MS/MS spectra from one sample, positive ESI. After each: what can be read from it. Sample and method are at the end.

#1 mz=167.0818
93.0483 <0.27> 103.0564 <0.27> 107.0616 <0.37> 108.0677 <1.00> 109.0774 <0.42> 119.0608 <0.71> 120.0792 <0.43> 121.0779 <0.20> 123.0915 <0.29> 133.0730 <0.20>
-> Ion C8H11N2O2+, likely [M+H]+ of C8H10N2O2; structure open. Some main peaks are unassigned, so the spectrum may be mixed. RT = 74 s

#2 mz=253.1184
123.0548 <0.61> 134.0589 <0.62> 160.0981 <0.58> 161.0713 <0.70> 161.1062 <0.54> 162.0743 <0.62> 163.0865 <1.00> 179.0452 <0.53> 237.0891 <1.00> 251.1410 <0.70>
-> Ion C12H17N2O4+, likely [M+H]+ of C12H16N2O4; structure open. RT = 74 s

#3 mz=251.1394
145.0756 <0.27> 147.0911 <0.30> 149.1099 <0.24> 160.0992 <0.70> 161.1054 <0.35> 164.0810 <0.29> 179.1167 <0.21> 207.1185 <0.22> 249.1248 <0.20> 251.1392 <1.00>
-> Ion C13H19N2O3+, likely [M+H]+ of C13H18N2O3; structure open. RT = 76 s

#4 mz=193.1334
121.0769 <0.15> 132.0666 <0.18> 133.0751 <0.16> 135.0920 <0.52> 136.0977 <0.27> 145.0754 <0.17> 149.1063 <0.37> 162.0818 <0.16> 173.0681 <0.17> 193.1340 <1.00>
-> Ion C11H17N2O+, likely [M+H]+ of C11H16N2O; structure open. RT = 79 s

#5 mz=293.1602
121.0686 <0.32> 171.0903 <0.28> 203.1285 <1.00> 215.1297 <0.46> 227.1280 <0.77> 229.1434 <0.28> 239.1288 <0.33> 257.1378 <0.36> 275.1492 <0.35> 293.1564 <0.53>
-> Tentative formulas, best first: C14H21N4O3+ 0.56. If right, neutral C14H20N4O3, [M+H]+. Precursor loses H2O to 275.1492, 2 H2O to 257.1378, 3 H2O to 239.1288, CH2O2 + H2O to 229.1434. RT = 80 s

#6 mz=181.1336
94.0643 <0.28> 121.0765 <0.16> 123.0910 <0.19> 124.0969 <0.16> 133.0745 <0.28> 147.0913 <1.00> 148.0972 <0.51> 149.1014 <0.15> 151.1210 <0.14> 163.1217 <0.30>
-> Ion C10H17N2O+, likely [M+H]+ of C10H16N2O; structure open. A better scan would help confirm this. RT = 82 s

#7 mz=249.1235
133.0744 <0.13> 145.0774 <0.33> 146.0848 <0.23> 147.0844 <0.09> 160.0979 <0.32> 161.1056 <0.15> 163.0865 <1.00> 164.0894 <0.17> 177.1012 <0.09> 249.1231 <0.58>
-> Ion C13H17N2O3+, likely [M+H]+ of C13H16N2O3; structure open. RT = 83 s

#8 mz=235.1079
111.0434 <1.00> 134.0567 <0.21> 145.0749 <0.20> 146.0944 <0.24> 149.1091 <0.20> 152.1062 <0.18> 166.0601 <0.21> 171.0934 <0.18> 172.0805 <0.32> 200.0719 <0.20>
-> Ion C12H15N2O3+, likely [M+H]+ of C12H14N2O3; structure open. RT = 85 s

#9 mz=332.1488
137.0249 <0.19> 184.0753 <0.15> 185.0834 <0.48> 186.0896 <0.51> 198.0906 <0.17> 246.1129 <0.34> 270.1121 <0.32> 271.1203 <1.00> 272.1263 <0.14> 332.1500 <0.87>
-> Tentative composition C18H22NO5+. RT = 87 s

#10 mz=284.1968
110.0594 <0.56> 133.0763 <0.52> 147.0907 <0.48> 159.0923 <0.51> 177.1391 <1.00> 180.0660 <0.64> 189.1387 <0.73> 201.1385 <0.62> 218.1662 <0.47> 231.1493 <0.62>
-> Ion C14H26N3O3+, likely [M+H]+ of C14H25N3O3; structure open. Likely class: Diazines. A better scan would help confirm this. RT = 88 s

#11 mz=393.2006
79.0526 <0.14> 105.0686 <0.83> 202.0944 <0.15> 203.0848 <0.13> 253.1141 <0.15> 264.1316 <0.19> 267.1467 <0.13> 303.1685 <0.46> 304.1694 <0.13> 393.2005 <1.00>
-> Unassigned. RT = 89 s

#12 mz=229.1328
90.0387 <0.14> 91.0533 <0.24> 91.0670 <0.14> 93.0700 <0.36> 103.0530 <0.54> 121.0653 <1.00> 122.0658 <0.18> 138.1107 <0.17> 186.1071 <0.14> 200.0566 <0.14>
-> Tentative composition C14H17N2O+. Some main peaks are unassigned, so the spectrum may be mixed. RT = 91 s

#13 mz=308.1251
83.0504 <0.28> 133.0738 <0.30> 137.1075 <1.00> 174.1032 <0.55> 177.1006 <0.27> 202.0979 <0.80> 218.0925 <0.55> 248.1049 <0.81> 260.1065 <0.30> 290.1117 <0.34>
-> Tentative formulas, best first: C14H18N3O5+ 0.22; C11H22N3O5S+ 0.11. Precursor loses C2H4O2 to 248.1049. Small ions: 137.1075 C8H13N2+. RT = 92 s

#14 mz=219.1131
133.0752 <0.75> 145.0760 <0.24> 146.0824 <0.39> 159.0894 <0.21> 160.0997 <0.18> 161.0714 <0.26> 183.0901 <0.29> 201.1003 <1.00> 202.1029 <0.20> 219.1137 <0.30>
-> Composition C12H15N2O2+; not identified further. A better scan would help confirm this. RT = 93 s

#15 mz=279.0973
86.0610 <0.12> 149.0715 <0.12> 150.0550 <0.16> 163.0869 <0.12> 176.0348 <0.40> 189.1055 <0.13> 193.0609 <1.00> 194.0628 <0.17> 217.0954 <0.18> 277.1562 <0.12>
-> Tentative composition C13H15N2O5+. RT = 93 s

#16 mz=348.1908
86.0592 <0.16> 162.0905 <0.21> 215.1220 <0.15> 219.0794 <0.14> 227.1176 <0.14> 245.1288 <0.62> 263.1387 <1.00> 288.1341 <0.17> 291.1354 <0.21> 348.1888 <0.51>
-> Tentative formulas, best first: C18H26N3O4+ 0.34. Small ions: 86.0592 C4H8NO+. RT = 94 s

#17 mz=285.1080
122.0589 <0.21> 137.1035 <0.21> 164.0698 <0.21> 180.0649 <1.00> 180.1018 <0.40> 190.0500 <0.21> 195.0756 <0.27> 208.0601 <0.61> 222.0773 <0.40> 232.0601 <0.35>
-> Ion C12H17N2O6+, likely [M+H]+ of C12H16N2O6; structure open. RT = 95 s.
Ranked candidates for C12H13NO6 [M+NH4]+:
- Methyl(2-acetoxy-2-(2-carboxy-4-amino-phenyl))acetate, COC(=O)C(OC(C)=O)c1ccc(N)cc1C(=O)O (0.14)
- other (0.86)

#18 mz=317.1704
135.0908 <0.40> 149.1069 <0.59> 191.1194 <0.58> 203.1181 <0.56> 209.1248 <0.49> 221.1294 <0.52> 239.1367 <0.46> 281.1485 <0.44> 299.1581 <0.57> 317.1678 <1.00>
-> Precursor loses 2 H2O to 281.1485. Small ions: 149.1069 C9H13N2+. RT = 96 s

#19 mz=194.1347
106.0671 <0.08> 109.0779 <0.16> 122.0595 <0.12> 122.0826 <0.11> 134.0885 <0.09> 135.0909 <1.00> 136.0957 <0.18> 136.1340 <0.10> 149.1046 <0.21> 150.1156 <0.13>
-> No annotation. RT = 98 s

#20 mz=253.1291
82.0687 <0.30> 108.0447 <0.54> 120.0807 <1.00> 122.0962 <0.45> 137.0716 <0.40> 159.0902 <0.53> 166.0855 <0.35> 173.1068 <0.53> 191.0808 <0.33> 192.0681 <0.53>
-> Tentative composition C11H17N4O3+. A better scan would help confirm this. RT = 99 s

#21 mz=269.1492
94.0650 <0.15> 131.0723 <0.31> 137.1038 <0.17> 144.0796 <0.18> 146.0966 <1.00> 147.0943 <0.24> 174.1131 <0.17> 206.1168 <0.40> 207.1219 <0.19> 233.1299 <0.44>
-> Tentative composition C13H21N2O4+. This ion alone may not settle the call. RT = 101 s

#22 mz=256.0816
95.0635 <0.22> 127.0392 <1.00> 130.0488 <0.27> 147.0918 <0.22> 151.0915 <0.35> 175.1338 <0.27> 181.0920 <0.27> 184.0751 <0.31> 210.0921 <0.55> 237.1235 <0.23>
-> Precursor loses C5H7NO3 to 127.0392. RT = 107 s

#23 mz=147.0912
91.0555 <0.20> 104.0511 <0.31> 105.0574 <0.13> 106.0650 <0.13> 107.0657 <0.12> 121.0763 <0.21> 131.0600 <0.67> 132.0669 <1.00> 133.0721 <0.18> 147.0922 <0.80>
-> Tentative composition C9H11N2+. May be an in-source fragment. RT = 109 s

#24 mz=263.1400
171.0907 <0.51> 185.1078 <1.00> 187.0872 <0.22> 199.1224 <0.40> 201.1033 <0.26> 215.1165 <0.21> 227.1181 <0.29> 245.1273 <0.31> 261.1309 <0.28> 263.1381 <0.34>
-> Tentative formulas, best first: C14H19N2O3+ 0.82. Precursor loses 2 H2O to 227.1181. RT = 109 s

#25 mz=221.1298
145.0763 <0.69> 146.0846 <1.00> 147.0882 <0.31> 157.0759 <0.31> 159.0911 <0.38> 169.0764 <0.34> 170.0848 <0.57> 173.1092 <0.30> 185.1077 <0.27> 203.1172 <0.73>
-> Tentative formulas, best first: C12H17N2O2+ 0.55. Precursor loses 2 H2O to 185.1077. RT = 110 s

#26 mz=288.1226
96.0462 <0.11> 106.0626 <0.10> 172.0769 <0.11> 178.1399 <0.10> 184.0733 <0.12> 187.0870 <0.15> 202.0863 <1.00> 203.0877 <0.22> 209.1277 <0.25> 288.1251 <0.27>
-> Tentative composition C16H18NO4+. RT = 112 s.
Ranked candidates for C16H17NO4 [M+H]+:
- flexinine, OC1CC2N3CCC2(c2cc4c(cc2C3)OCO4)C2OC12 (0.20)
- other (0.80)

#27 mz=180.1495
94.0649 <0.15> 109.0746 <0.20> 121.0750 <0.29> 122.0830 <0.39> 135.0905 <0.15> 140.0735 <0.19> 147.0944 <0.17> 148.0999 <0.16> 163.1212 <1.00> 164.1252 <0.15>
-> Ion C10H18N3+, likely [M+H]+ of C10H17N3; structure open. RT = 114 s

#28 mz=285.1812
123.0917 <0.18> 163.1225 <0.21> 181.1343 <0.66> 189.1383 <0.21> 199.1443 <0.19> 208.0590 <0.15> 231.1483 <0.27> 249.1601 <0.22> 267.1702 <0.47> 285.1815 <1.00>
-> Tentative composition C14H25N2O4+. A better scan would help confirm this. RT = 115 s

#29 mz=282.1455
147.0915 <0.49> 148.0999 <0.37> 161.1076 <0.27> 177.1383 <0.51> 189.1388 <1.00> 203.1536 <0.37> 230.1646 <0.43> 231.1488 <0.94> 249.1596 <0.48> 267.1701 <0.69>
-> Small ions: 147.0915 C9H11N2+. RT = 116 s

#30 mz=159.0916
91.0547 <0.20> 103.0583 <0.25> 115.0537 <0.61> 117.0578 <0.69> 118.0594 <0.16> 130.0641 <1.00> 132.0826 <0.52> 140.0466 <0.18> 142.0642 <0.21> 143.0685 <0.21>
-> Tentative composition C10H11N2+. May be an in-source fragment. RT = 119 s

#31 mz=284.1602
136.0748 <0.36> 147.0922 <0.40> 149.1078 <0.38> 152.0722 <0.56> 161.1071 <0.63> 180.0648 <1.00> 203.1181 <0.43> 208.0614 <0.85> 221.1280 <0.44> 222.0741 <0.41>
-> Tentative formulas, best first: C13H22N3O4+ 0.69. If right, neutral C13H21N3O4, [M+H]+. Small ions: 161.1071 C10H13N2+. RT = 123 s

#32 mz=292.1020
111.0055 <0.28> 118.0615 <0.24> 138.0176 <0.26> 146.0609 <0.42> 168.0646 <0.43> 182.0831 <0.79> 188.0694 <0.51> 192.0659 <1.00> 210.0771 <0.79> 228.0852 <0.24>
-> Composition C11H18NO8+; not identified further. A better scan would help confirm this. RT = 124 s

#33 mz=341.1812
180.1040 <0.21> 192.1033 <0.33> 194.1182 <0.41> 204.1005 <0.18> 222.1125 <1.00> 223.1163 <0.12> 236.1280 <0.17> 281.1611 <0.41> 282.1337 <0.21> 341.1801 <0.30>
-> Precursor loses C2H4O2 to 281.1611. RT = 127 s

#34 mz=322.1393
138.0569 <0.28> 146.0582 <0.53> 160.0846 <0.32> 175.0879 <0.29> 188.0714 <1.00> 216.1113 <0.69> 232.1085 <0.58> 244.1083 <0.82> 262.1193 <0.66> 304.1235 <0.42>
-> Ion C15H20N3O5+, likely [M+H]+ of C15H19N3O5; structure open. RT = 127 s.
Ranked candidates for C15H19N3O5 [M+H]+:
- Carboquone, COC(COC(N)=O)C1=C(N2CC2)C(=O)C(C)=C(N2CC2)C1=O (0.46)
- OCC1OC(c2coc3c(N4CCCC4)ncnc23)C(O)C1O (0.05)
- Cc1ccc(-c2n[nH]c(C3OC(CO)C(O)C(O)C3O)n2)cc1 (0.04)
- other (0.45)

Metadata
Species: Solanum tuberosum
MS platform: maXis Impact
Preparation in this study: Potato samples processed by six cooking methods, extracted, 5 ul injected on C18 reversed-phase UHPLC, Bruker maXis Impact, positive-mode LC-MS/MS.
Sample metadata: treatment: Fries; flesh color: Red; strain: All Red; method: C18 reversed-phase, positive polarity, maXis Impact; material: potato tuber
Data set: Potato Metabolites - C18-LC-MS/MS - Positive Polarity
